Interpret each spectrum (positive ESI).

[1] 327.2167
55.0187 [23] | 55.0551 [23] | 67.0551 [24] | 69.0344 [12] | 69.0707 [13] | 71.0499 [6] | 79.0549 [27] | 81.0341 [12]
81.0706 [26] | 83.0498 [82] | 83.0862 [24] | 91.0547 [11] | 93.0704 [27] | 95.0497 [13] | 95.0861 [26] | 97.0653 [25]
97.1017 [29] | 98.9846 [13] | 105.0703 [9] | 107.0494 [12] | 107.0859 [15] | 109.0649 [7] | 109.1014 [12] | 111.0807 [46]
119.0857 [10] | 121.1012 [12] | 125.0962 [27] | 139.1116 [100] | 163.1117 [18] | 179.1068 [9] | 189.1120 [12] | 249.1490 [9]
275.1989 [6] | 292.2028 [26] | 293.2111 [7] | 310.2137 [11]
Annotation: Tentative composition C18H31O5+. RT 3.7 min.
Peak assignments: 55.0187 = C3H3O+; 55.0551 = C4H7+; 67.0551 = C5H7+; 69.0344 = C4H5O+; 69.0707 = C5H9+; 71.0499 = C4H7O+; 79.0549 = C6H7+; 81.0341 = C5H5O+; 81.0706 = C6H9+; 83.0498 = C5H7O+; 83.0862 = C6H11+; 91.0547 = C7H7+; 93.0704 = C7H9+; 95.0497 = C6H7O+; 95.0861 = C7H11+; 97.0653 = C6H9O+; 97.1017 = C7H13+; 105.0703 = C8H9+; 107.0494 = C7H7O+; 107.0859 = C8H11+; 109.0649 = C7H9O+; 109.1014 = C8H13+; 111.0807 = C7H11O+; 119.0857 = C9H11+; 121.1012 = C9H13+; 125.0962 = C8H13O+; 139.1116 = C9H15O+; 163.1117 = C11H15O+; 179.1068 = C11H15O2+; 189.1120 = C9H17O4+; 249.1490 = C15H21O3+ loss of C3H10O2; 292.2028 = C18H28O3+•; 310.2137 = C18H30O4+•

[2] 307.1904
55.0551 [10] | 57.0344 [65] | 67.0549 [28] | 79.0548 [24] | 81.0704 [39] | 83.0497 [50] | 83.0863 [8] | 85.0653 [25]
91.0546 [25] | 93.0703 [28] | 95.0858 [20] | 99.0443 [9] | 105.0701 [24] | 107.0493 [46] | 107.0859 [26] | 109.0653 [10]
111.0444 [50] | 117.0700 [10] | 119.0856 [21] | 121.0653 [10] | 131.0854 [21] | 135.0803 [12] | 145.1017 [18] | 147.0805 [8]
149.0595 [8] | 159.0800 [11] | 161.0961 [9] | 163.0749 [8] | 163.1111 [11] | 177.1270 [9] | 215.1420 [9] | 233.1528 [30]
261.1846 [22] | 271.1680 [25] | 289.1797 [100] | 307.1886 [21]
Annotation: A weak lead: FA 18:5;O2, C18H26O4, [M+H]+. RT 3.8 min.
Peak assignments: 55.0551 = C4H7+; 57.0344 = C3H5O+; 67.0549 = C5H7+; 79.0548 = C6H7+; 81.0704 = C6H9+; 83.0497 = C5H7O+; 83.0863 = C6H11+; 85.0653 = C5H9O+; 91.0546 = C7H7+; 93.0703 = C7H9+; 95.0858 = C7H11+; 99.0443 = C5H7O2+; 105.0701 = C8H9+; 107.0493 = C7H7O+; 107.0859 = C8H11+; 109.0653 = C7H9O+; 111.0444 = C6H7O2+; 117.0700 = C9H9+; 119.0856 = C9H11+; 121.0653 = C8H9O+; 131.0854 = C10H11+; 135.0803 = C9H11O+; 145.1017 = C11H13+; 147.0805 = C10H11O+; 149.0595 = C9H9O2+; 159.0800 = C11H11O+; 161.0961 = C11H13O+; 163.0749 = C10H11O2+; 177.1270 = C12H17O+; 233.1528 = C15H21O2+ loss of C3H6O2; 261.1846 = C17H25O2+ loss of CH2O2; 289.1797 = C18H25O3+ loss of H2O; 307.1886 = C18H27O4+ (precursor)

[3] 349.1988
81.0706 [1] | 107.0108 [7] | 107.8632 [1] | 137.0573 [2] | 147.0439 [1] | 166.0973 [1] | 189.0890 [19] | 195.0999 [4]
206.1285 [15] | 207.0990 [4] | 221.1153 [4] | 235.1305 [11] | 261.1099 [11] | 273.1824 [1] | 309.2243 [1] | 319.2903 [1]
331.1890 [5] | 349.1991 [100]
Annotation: C18H30NaO5+; most likely C18H30O5 as [M+Na]+. No structure assigned. This scan alone may not settle the call. RT 3.8 min.
Peak assignments: 81.0706 = C6H9+; 107.0108 = C4H4NaO2+; 137.0573 = C6H10NaO2+; 147.0439 = C9H7O2+; 189.0890 = C10H14NaO2+; 195.0999 = C9H16NaO3+; 207.0990 = C10H16NaO3+; 221.1153 = C11H18NaO3+; 235.1305 = C12H20NaO3+; 261.1099 = C13H18NaO4+ loss of C5H12O; 273.1824 = C16H26NaO2+ loss of C2H4O3; 331.1890 = C18H28NaO4+ loss of H2O; 349.1991 = C18H30NaO5+ (precursor)

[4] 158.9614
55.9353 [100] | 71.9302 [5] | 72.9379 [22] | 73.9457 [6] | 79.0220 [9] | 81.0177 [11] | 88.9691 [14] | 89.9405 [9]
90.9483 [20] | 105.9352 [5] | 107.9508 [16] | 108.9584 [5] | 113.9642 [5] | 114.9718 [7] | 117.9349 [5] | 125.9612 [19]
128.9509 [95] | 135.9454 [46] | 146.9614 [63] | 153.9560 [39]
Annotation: Likely inorganic or metal-containing ion. RT 3.8 min.

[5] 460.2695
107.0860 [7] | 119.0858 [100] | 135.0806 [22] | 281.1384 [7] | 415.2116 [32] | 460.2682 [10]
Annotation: Formula candidates: C26H38NO6+ (100% of fragment height). Assuming C26H38NO6+: peaks explained: 415.2116 C24H31O6+, 281.1384 C15H21O5+, 135.0806 C9H11O+, 119.0858 C9H11+, 107.0860 C8H11+. Mass differences fit C2H7N to 415.2116. RT 3.8 min.

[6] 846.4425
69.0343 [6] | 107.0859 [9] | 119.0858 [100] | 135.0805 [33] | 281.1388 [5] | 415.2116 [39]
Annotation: Small ions: 119.0858 C9H11+, 107.0859 C8H11+, 69.0343 C4H5O+. RT 3.8 min.

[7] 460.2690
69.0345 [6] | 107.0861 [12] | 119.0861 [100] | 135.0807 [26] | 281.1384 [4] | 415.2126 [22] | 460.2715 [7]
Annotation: Formula candidates: C26H38NO6+ (100% of fragment height). Assuming C26H38NO6+: main product ions: 415.2126 C24H31O6+, 281.1384 C15H21O5+, 135.0807 C9H11O+, 119.0861 C9H11+, 107.0861 C8H11+, 69.0345 C4H5O+. Mass differences fit C2H7N to 415.2126. RT 3.8 min.

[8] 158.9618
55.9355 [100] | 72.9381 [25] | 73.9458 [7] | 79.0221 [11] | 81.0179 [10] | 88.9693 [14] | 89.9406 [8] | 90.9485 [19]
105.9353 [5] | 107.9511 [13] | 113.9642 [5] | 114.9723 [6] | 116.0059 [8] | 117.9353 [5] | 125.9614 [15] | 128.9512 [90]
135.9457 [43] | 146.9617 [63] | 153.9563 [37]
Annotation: Likely inorganic or metal-containing ion. RT 3.9 min.

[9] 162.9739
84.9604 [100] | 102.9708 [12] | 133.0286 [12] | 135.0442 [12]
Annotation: Likely calcium adduct ion: CaC3H7O3S+. RT 3.9 min.

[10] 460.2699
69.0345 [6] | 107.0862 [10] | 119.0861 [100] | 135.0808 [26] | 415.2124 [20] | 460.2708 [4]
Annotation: Tentative composition C26H38NO6+. This scan alone may not settle the call. RT 3.9 min.
Peak assignments: 69.0345 = C4H5O+; 107.0862 = C8H11+; 119.0861 = C9H11+; 135.0808 = C9H11O+; 415.2124 = C24H31O6+ loss of C2H7N; 460.2708 = C26H38NO6+ (precursor)

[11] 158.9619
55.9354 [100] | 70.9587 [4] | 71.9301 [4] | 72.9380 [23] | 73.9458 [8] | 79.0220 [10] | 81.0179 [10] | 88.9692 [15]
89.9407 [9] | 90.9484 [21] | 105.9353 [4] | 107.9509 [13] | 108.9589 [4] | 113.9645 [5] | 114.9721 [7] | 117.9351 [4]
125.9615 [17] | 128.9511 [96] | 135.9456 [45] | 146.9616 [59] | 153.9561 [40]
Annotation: Likely inorganic or metal-containing ion. RT 3.9 min.

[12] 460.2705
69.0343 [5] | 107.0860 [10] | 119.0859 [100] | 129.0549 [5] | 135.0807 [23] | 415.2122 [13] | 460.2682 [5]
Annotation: Tentative composition C26H38NO6+. This scan alone may not settle the call. RT 3.9 min.
Peak assignments: 69.0343 = C4H5O+; 107.0860 = C8H11+; 119.0859 = C9H11+; 129.0549 = C6H9O3+; 135.0807 = C9H11O+; 415.2122 = C24H31O6+ loss of C2H7N; 460.2682 = C26H38NO6+ (precursor)

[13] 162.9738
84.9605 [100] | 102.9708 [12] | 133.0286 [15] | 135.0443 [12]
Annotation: Likely calcium adduct ion: CaC3H7O3S+. RT 3.9 min.

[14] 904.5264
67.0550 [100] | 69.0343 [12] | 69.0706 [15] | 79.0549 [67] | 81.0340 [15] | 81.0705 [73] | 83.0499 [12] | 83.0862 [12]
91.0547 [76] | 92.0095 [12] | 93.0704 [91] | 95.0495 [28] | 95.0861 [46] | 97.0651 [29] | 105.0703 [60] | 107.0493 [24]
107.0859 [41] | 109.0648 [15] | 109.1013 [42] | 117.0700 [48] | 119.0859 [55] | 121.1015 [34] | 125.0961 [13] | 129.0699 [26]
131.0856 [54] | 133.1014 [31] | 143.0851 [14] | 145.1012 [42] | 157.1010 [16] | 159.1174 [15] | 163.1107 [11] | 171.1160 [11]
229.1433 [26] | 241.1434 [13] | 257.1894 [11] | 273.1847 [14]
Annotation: Small ions: 159.1174 C12H15+, 157.1010 C12H13+, 145.1012 C11H13+, 143.0851 C11H11+, 133.1014 C10H13+, 131.0856 C10H11+, 129.0699 C10H9+, 121.1015 C9H13+, 119.0859 C9H11+, 117.0700 C9H9+, 109.1013 C8H13+, 107.0859 C8H11+, 105.0703 C8H9+, 95.0861 C7H11+, 93.0704 C7H9+, 91.0547 C7H7+, 83.0862 C6H11+, 83.0499 C5H7O+, 81.0705 C6H9+, 81.0340 C5H5O+, 79.0549 C6H7+, 69.0706 C5H9+, 69.0343 C4H5O+, 67.0550 C5H7+. Commonly read as 91.0547 (benzyl or tropylium), though other structures fit. RT 4.0 min.

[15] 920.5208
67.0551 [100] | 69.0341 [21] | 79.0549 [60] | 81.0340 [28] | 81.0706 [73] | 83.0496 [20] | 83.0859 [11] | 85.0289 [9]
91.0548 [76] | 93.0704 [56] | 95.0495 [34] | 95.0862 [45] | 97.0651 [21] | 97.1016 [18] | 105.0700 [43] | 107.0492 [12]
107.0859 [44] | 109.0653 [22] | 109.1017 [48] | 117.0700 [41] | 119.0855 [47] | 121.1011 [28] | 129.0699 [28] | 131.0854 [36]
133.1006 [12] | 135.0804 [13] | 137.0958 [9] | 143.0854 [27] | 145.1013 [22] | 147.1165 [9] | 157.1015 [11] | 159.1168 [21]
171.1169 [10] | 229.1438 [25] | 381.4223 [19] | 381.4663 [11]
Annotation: Small ions: 171.1169 C13H15+, 159.1168 C12H15+, 157.1015 C12H13+, 147.1165 C11H15+, 145.1013 C11H13+, 143.0854 C11H11+, 133.1006 C10H13+, 131.0854 C10H11+, 129.0699 C10H9+, 121.1011 C9H13+, 119.0855 C9H11+, 117.0700 C9H9+, 109.1017 C8H13+, 109.0653 C7H9O+, 107.0859 C8H11+, 105.0700 C8H9+, 97.1016 C7H13+, 95.0862 C7H11+, 95.0495 C6H7O+, 93.0704 C7H9+, 91.0548 C7H7+, 85.0289 C4H5O2+, 83.0859 C6H11+, 83.0496 C5H7O+, 81.0706 C6H9+, 81.0340 C5H5O+, 79.0549 C6H7+, 69.0341 C4H5O+, 67.0551 C5H7+. Commonly read as 91.0548 (benzyl or tropylium), though other structures fit. RT 4.0 min.

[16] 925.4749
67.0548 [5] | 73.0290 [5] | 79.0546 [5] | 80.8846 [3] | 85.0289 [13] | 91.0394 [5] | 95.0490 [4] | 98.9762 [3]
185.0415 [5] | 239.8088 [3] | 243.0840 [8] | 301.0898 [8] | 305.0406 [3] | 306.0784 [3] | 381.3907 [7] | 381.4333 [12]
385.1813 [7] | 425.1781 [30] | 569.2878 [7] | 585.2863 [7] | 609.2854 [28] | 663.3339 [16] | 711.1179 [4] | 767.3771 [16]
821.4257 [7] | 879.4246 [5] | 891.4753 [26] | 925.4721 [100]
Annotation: Small ions: 91.0394 C3H7O3+, 85.0289 C4H5O2+, 79.0546 C6H7+, 73.0290 C3H5O2+, 67.0548 C5H7+. RT 4.0 min.

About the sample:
Source: Plumeria rubra
Acquired on: Q Exactive
Material: leaves
Extract: ethyl acetate (100%)
Method: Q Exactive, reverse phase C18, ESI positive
Data set: sdiv ecometabolomics toydataset
